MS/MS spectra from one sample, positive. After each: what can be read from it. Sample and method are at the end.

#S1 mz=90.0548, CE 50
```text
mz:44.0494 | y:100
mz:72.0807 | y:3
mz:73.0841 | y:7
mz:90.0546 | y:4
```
[M+H]+ of C3H7NO2; best candidate, uncertain: Alanine, CC(N)C(=O)O. Class: Carboxylic acids and derivatives. Estimated probability 0.65. Retention time: 14.5 min.
Fragment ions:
90.0546 C3H8NO2+ (precursor)
44.0494 C2H6N+ (CH2O2 lost)
Chance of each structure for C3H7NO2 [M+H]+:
65% Alanine, CC(N)C(=O)O
6% Sarcosine, CNCC(=O)O
29% none of these

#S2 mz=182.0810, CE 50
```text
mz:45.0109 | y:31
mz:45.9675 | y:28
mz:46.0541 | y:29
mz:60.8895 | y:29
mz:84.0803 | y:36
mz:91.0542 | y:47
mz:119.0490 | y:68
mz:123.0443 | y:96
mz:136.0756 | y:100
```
Likely Tyrosine, NC(Cc1ccc(O)cc1)C(=O)O (C9H11NO3, [M+H]+). Class: Carboxylic acids and derivatives. Estimated probability 0.86. Retention time: 14.5 min.
Fragment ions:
136.0756 C8H10NO+ tyrosine immonium
123.0443 C7H7O2+ (C2H5NO lost)
119.0490 C8H7O+ (CH5NO2 lost)
91.0542 C7H7+ benzyl/tropylium
84.0803 C5H10N+ (C4H2O3 lost)
Chance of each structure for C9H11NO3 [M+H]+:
86% Tyrosine, NC(Cc1ccc(O)cc1)C(=O)O
14% none of these

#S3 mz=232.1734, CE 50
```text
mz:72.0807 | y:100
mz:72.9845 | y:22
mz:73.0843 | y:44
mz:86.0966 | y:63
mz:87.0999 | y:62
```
Tentatively ValylIsoleucine, CCC(C)C(NC(=O)C(N)C(C)C)C(=O)O or a related isomer (C11H22N2O3, [M+H]+). Class: Carboxylic acids and derivatives. What was isolated is the M+1 isotope of that ion. Estimated probability 0.51. Retention time: 14.5 min.

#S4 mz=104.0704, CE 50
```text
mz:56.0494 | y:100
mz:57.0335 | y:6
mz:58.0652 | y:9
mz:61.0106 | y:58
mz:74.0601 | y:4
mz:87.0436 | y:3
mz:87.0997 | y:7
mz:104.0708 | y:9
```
C4H10NO2+; most likely C4H9NO2 as [M+H]+. No structure assigned. Estimated probability 0.86. Retention time: 14.6 min.
Fragment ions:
104.0708 C4H10NO2+ (precursor)
58.0652 C3H8N+ (CH2O2 lost)
57.0335 C3H5O+ (CH5NO lost)
56.0494 C3H6N+ (CH4O2 lost)
Chance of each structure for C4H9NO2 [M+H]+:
11% (3-aminooxetan-3-yl)methanol, NC1(CO)COC1
89% none of these

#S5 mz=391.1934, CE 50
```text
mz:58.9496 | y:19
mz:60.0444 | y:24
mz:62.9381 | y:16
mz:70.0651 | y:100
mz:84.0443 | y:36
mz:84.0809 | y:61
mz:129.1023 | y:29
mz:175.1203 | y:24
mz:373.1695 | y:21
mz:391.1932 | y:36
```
C14H27N6O7+; most likely C14H26N6O7 as [M+H]+. No structure assigned. Class: Polypeptides. This scan alone may not settle the call. Estimated probability 0.92. Retention time: 14.6 min.
Fragment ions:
391.1932 C14H27N6O7+ (precursor)
129.1023 C6H13N2O+
84.0809 C5H10N+
84.0443 C4H6NO+
70.0651 C4H8N+
60.0444 C2H6NO+
Chance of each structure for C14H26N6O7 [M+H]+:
43% Ser-Glu-Arg, NC(N)=NCCCC(NC(=O)C(CCC(=O)O)NC(=O)C(N)CO)C(=O)O
4% Glu-Ser-Arg, NC(N)=NCCCC(NC(=O)C(CO)NC(=O)C(N)CCC(=O)O)C(=O)O
53% none of these

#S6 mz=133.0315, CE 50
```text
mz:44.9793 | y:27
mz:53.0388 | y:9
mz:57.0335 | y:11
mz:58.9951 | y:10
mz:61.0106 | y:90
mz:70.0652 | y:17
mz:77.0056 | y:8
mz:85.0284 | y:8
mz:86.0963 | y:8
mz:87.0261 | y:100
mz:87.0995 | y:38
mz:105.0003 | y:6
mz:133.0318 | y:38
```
Neutral losses: CH2O2 to 87.0261. By mass alone: 85.0284 C4H5O2+, 57.0335 C3H5O+, 53.0388 C4H5+. Retention time: 14.6 min.

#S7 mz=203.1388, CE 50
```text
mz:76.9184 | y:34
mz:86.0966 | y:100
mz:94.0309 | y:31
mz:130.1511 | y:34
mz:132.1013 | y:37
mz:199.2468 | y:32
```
C9H19N2O3+; most likely C9H18N2O3 as [M+H]+. No structure assigned. Class: Carboxylic acids and derivatives. Estimated probability 0.76. Retention time: 14.6 min.
Fragment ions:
132.1013 C6H14NO2+ (C3H5NO lost)
86.0966 C5H12N+
Chance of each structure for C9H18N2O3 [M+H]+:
27% Ala-Ile, CCC(C)C(NC(=O)C(C)N)C(=O)O
73% none of these

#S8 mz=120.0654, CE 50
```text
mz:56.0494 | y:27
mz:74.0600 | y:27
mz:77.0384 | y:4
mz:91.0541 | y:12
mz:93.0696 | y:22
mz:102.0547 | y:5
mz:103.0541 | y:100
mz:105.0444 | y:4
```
Ion formula C4H10NO3+; adduct and structure open. Retention time: 14.6 min.

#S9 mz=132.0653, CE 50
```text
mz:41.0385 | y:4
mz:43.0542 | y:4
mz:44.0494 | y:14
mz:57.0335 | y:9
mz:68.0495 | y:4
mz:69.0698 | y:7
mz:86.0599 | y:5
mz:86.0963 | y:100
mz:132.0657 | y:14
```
Ion formula C5H10NO3+; adduct and structure open. Much of the strong signal is not assigned to this ion. The spectrum may be mixed. Retention time: 14.6 min.

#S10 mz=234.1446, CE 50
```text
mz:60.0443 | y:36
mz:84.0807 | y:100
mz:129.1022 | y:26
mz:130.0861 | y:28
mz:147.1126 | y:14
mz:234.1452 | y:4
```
[M+H]+ of C9H19N3O4; probably Seryl-lysine, NCCCCC(NC(=O)C(N)CO)C(=O)O or a near isomer. Class: Carboxylic acids and derivatives. Estimated probability 0.78. Retention time: 14.6 min.
Fragment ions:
234.1452 C9H20N3O4+ (precursor)
147.1126 C6H15N2O2+ (C3H5NO2 lost)
130.0861 C6H12NO2+
129.1022 C6H13N2O+
84.0807 C5H10N+
60.0443 C2H6NO+
Chance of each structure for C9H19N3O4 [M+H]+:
78% Seryl-lysine, NCCCCC(NC(=O)C(N)CO)C(=O)O
22% none of these

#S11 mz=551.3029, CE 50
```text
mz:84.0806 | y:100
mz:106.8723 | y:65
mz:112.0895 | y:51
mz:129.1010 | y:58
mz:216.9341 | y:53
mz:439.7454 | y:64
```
Best ion formula, uncertain: C22H43N6O10+. Another ion of the same compound would help confirm this. Retention time: 14.6 min.

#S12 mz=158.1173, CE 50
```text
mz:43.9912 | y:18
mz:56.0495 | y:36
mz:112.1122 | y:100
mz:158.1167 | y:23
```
C8H16NO2+; most likely C8H15NO2 as [M+H]+. No structure assigned. Class: Carboxylic acids and derivatives. Estimated probability 0.83. Retention time: 14.6 min.
Fragment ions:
158.1167 C8H16NO2+ (precursor)
112.1122 C7H14N+ (CH2O2 lost)
56.0495 C3H6N+

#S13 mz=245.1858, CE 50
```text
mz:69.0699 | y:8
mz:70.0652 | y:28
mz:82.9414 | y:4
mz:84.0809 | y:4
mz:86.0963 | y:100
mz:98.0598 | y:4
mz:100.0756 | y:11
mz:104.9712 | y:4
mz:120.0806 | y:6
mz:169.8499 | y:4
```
Tentatively H-Leu-Ile-OH, CCC(C)C(NC(=O)C(N)CC(C)C)C(=O)O or a related isomer (C12H24N2O3, [M+H]+). Class: Carboxylic acids and derivatives. Estimated probability 0.56. Retention time: 14.6 min.
Fragment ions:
120.0806 C8H10N+
100.0756 C5H10NO+
86.0963 C5H12N+
84.0809 C5H10N+
70.0652 C4H8N+
69.0699 C5H9+

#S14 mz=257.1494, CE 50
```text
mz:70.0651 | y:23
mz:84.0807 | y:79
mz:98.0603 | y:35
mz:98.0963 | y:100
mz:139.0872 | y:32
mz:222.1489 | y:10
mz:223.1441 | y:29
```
C12H21N2O4+; most likely C12H20N2O4 as [M+H]+. No structure assigned. Class: Carboxylic acids and derivatives. Estimated probability 0.72. The spectrum may be mixed. Retention time: 14.6 min.
Fragment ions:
139.0872 C7H11N2O+
98.0963 C6H12N+
98.0603 C5H8NO+
84.0807 C5H10N+
70.0651 C4H8N+
Chance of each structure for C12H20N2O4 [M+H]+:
10% CCC(C)C(NC(=O)CN1CCCC1=O)C(=O)O
6% CC(C)CC(NC(=O)C1CCCN1C=O)C(=O)O (in silico)
5% CCC(C)C(NC(=O)C1CCCN1C=O)C(=O)O (in silico)
3% CC(C)CC(NC(=O)CN1CCCC1=O)C(=O)O
76% none of these

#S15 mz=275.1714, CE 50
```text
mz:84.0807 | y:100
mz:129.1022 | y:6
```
Tentatively Lys-Gln, NCCCCC(N)C(=O)NC(CCC(N)=O)C(=O)O or a related isomer (C11H22N4O4, [M+H]+). Class: Carboxylic acids and derivatives. Estimated probability 0.60. The spectrum may be mixed. Retention time: 14.6 min.
Fragment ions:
129.1022 C6H13N2O+
84.0807 C5H10N+
Chance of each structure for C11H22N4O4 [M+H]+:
60% Lys-Gln, NCCCCC(N)C(=O)NC(CCC(N)=O)C(=O)O
40% none of these

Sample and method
Sample origin: Escherichia coli
Instrument: Thermo Orbitrap Exploris 240
Dose: 4x MIC
Material: culture supernatant
Strain: clinical isolate
Time: 2 h
Dataset: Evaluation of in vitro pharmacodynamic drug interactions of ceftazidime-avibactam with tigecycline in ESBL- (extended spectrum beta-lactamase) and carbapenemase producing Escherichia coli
